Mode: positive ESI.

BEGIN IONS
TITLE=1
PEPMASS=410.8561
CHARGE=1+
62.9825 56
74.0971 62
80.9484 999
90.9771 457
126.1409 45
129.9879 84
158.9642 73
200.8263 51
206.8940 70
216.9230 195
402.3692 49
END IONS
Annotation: Reads as inorganic or metal-containing ion. Elutes at 12.0 min.

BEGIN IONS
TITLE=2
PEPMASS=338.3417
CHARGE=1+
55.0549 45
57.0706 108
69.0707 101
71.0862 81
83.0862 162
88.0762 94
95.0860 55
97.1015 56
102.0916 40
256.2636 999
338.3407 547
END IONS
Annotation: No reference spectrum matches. Tentative formulas, best first: C22H44NO+ (score 0.94, explains 78%). If right, neutral C22H43NO, [M+H]+. Fragments with one fitting formula: 88.0762 C4H10NO+, 83.0862 C6H11+, 57.0706 C4H9+. Elutes at 11.6 min.

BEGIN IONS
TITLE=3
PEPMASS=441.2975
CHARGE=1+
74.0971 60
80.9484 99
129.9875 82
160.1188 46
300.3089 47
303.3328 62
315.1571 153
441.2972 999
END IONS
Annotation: [M+Na]+ of C26H42O4; probably Diisononyl phthalate, CC(C)CCCCCCOC(=O)c1ccccc1C(=O)OCCCCCCC(C)C or a near isomer. Elutes at 11.6 min.

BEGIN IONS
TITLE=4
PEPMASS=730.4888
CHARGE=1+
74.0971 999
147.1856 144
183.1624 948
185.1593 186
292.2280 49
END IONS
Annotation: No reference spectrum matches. Tentative formulas, best first: C42H68NO9+ (score 0.50, explains 63%). Fragments with one fitting formula: 74.0971 C4H12N+. Elutes at 11.2 min.

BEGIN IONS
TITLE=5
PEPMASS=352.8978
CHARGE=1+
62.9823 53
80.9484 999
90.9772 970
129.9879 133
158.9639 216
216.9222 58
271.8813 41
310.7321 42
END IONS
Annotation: Reads as inorganic or metal-containing ion. Elutes at 12.1 min.

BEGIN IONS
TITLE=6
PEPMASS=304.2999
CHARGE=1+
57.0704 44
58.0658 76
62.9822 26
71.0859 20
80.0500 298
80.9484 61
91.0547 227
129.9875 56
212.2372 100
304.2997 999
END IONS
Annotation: [M]+ of C21H38N; probably Benzododecinium, CCCCCCCCCCCC[N+](C)(C)Cc1ccccc1 or a near isomer. Elutes at 11.6 min.
Candidates for C21H38N [M]+, with the chance of each: Benzododecinium, CCCCCCCCCCCC[N+](C)(C)Cc1ccccc1, p=71% | Cetylpyridinium, CCCCCCCCCCCCCCCC[n+]1ccccc1, p=6% | not listed, p=23%

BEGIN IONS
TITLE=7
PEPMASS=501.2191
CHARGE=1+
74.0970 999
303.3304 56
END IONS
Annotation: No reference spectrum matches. Tentative formulas, best first: C21H33N4O10+ (score 0.08, explains 66%). Fragments with one fitting formula: 74.0970 C4H12N+. Elutes at 11.2 min.

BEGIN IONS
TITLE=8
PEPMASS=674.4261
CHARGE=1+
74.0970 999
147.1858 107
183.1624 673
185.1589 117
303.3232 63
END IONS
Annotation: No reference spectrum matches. Tentative formulas, best first: C38H60NO9+ (score 0.32, explains 68%). Fragments with one fitting formula: 74.0970 C4H12N+. Elutes at 11.3 min.

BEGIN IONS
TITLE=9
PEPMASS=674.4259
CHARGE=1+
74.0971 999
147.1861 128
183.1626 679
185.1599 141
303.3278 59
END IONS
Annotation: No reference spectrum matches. Tentative formulas, best first: C38H60NO9+ (score 0.40, explains 57%). Fragments with one fitting formula: 74.0971 C4H12N+. Elutes at 11.2 min.

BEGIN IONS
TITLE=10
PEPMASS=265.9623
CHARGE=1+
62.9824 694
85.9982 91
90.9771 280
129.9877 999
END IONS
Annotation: Reads as inorganic or metal-containing ion. Elutes at 11.7 min.

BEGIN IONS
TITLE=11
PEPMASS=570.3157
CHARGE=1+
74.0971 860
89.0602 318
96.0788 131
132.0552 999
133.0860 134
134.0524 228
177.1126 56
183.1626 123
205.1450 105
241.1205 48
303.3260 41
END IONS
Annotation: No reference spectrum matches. Tentative formulas, best first: C27H50NNaO8P+ (score 0.50, explains 77%). If right, neutral C27H50NO8P, [M+Na]+. Fragments with one fitting formula: 133.0860 C6H13O3+, 89.0602 C4H9O2+, 74.0971 C4H12N+. Elutes at 11.2 min.

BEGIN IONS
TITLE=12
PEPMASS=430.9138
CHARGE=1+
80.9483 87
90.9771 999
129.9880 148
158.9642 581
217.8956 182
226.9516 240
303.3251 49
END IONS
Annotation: Reads as salt cluster ion (C6H6O12Na7+). Elutes at 12.1 min.

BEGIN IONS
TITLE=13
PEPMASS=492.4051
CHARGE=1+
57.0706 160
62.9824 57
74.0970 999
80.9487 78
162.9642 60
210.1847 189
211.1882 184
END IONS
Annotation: Tentative composition C30H54NO4+. This scan alone may not settle the call. Elutes at 11.6 min.

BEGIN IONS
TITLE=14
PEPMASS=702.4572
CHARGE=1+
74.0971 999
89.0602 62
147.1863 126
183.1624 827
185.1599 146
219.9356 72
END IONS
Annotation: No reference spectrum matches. Tentative formulas, best first: C40H64NO9+ (score 0.42, explains 59%). Fragments with one fitting formula: 89.0602 C4H9O2+, 74.0971 C4H12N+. Elutes at 11.2 min.

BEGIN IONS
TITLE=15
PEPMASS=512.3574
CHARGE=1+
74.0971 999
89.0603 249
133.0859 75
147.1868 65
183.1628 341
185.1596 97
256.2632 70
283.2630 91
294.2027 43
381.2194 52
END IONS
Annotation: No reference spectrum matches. Tentative formulas, best first: C28H50NO7+ (score 0.13, explains 55%). Fragments with one fitting formula: 133.0859 C6H13O3+, 89.0603 C4H9O2+, 74.0971 C4H12N+. Elutes at 11.6 min.

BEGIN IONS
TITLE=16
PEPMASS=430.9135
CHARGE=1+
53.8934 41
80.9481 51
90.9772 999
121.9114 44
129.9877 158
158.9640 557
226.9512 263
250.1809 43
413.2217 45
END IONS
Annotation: Reads as salt cluster ion (C6H6O12Na7+). Elutes at 12.0 min.

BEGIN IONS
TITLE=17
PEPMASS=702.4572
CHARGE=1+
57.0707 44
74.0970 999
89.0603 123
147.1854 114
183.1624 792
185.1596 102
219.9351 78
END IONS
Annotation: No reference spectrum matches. Tentative formulas, best first: C40H64NO9+ (score 0.42, explains 55%). Fragments with one fitting formula: 89.0603 C4H9O2+, 74.0970 C4H12N+. Elutes at 11.3 min.

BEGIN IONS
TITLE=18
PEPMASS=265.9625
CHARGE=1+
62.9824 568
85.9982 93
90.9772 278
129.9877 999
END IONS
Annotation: Reads as inorganic or metal-containing ion. Elutes at 12.0 min.

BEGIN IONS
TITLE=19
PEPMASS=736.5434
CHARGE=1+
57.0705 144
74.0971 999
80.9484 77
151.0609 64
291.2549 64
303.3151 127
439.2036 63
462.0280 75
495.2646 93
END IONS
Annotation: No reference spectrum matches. No formula scored well. Fragments with one fitting formula: 151.0609 C5H11O5+, 74.0971 C4H12N+, 57.0705 C4H9+. Elutes at 12.1 min.

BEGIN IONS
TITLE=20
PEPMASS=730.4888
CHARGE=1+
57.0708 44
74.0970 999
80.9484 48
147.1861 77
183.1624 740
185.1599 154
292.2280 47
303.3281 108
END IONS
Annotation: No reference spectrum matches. Tentative formulas, best first: C42H68NO9+ (score 0.48, explains 56%). Fragments with one fitting formula: 74.0970 C4H12N+. Elutes at 11.5 min.

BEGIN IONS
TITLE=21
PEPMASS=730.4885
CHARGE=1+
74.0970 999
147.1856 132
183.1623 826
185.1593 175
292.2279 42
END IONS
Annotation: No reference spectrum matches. Tentative formulas, best first: C42H68NO9+ (score 0.42, explains 63%). Fragments with one fitting formula: 74.0970 C4H12N+. Elutes at 11.2 min.

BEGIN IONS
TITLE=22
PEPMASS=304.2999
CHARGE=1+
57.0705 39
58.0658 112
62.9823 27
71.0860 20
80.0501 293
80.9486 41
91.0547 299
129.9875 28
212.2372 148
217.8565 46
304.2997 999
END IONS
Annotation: [M]+ of C21H38N; probably Benzododecinium, CCCCCCCCCCCC[N+](C)(C)Cc1ccccc1 or a near isomer. Elutes at 11.5 min.
Candidates for C21H38N [M]+, with the chance of each: Benzododecinium, CCCCCCCCCCCC[N+](C)(C)Cc1ccccc1, p=71% | Cetylpyridinium, CCCCCCCCCCCCCCCC[n+]1ccccc1, p=6% | not listed, p=23%

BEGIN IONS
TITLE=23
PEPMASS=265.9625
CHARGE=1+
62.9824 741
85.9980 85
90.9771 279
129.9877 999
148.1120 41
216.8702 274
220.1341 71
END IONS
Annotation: Reads as inorganic or metal-containing ion. Elutes at 11.6 min.

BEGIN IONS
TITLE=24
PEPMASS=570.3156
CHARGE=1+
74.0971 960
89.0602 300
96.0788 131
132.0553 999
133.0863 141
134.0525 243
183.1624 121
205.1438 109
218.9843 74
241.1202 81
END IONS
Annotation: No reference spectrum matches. Tentative formulas, best first: C27H50NNaO8P+ (score 0.14, explains 80%). Fragments with one fitting formula: 133.0863 C6H13O3+, 89.0602 C4H9O2+, 74.0971 C4H12N+. Elutes at 11.3 min.

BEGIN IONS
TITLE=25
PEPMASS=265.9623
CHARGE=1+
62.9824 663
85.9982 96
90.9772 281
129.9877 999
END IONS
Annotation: Reads as inorganic or metal-containing ion. Elutes at 11.9 min.

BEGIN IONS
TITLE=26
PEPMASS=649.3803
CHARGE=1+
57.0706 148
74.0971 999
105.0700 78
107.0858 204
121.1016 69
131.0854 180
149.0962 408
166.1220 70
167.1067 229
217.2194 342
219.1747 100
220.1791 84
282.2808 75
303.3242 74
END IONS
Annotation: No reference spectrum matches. No formula scored well. Fragments with one fitting formula: 149.0962 C10H13O+, 107.0858 C8H11+, 74.0971 C4H12N+. Elutes at 11.5 min.

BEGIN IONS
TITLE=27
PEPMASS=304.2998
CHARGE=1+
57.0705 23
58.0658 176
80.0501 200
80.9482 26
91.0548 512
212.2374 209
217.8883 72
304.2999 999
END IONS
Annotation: [M]+ of C21H38N; probably Benzododecinium, CCCCCCCCCCCC[N+](C)(C)Cc1ccccc1 or a near isomer. Elutes at 11.4 min.
Candidates for C21H38N [M]+, with the chance of each: Benzododecinium, CCCCCCCCCCCC[N+](C)(C)Cc1ccccc1, p=70% | Cetylpyridinium, CCCCCCCCCCCCCCCC[n+]1ccccc1, p=6% | not listed, p=24%

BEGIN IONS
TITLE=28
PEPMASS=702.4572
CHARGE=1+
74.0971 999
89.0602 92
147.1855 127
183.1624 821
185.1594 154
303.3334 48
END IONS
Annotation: Tentative composition C40H64NO9+. Another ion of the same compound would help confirm this. Elutes at 11.1 min.

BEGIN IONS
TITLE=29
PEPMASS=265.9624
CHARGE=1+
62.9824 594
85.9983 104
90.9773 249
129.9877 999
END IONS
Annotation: Reads as inorganic or metal-containing ion. Elutes at 11.7 min.

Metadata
Source given for the study: environmental samples
Mass spectrometer: Q Exactive HF
Preparation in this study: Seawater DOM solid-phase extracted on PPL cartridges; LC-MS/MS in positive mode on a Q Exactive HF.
Sample metadata: setting: incubation experiment E1; material: seawater dissolved organic matter; extract: PPL solid-phase extraction; method: LC-MS/MS positive mode, Q Exactive HF
Title: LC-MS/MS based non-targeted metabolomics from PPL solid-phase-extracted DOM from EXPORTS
